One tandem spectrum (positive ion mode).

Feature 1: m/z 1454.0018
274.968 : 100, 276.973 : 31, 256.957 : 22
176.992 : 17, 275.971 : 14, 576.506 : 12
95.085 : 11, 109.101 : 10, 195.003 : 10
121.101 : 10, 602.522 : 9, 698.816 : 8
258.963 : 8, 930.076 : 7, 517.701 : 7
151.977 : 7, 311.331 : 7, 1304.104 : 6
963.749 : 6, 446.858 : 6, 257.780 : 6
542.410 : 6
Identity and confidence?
Ion formula probably C81H147O17P2+. This ion alone may not settle the call. It comes off at 3962 s.

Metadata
Species: Homo sapiens
Instrument: LTQ Orbitrap Velos
Material: Calu-3 2B4 cells
Treatment: MERS-CoV delta35 mutant infection
Time: 0 hours
Method: lipidomics, positive mode
Project: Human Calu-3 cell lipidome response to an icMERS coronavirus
